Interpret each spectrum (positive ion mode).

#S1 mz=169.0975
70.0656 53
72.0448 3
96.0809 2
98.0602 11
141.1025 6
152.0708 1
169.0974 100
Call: [M+H]+ of C8H12N2O2; best candidate, uncertain: Cyclo(-Ala-Pro), CC1N=C(O)C2CCCN2C1=O. Class: Carboxylic acids and derivatives. Observed at 1.2 min.
Fragment ions: 70.0656: C4H8N+ (loss of C4H5NO2) | 72.0448: C3H6NO+ (loss of C5H7NO) | 96.0809: C6H10N+ (loss of C2H3NO2) | 98.0602: C5H8NO+ (loss of C3H5NO) | 141.1025: C7H13N2O+ (loss of CO) | 169.0974: C8H13N2O2+ precursor
Chance of each structure for C8H12N2O2 [M+H]+: Cyclo(-Ala-Pro), CC1N=C(O)C2CCCN2C1=O: 0.60 | something else: 0.40

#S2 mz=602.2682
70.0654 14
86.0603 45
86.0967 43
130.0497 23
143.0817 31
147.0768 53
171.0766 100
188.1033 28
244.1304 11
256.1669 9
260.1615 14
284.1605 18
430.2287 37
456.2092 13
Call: Best ion formula, uncertain: C25H40N5O12+. Another ion of the same compound would help confirm this. Observed at 1.1 min.
Fragment ions: 70.0654: C4H8N+ | 86.0603: C4H8NO+ | 86.0967: C5H12N+ | 130.0497: C5H8NO3+ | 143.0817: C6H11N2O2+ | 147.0768: C5H11N2O3+ | 171.0766: C7H11N2O3+ | 188.1033: C7H14N3O3+ | 244.1304: C10H18N3O4+ | 256.1669: C12H22N3O3+ | 260.1615: C11H22N3O4+ | 284.1605: C13H22N3O4+ | 430.2287: C17H36NO11+ (loss of C8H4N4O) | 456.2092: C19H30N5O8+ (loss of C6H10O4)

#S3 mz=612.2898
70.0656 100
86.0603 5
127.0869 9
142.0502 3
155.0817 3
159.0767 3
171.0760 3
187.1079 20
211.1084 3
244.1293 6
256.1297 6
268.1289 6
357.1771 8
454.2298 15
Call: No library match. No confident formula. By mass alone: 127.0869 C6H11N2O+, 86.0603 C4H8NO+, 70.0656 C4H8N+. Observed at 1.1 min.

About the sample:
Mass spectrometer: Q Exactive
Preparation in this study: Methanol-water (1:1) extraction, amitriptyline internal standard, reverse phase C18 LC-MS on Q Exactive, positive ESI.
Run type: medium control
Extract: methanol-water (1:1)
Method: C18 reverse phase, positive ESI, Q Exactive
Medium: diluted BHI
Time: 24 h
Treatment: IQ
Setting: anaerobic
Project: Bacteroides thetaiotaomicron
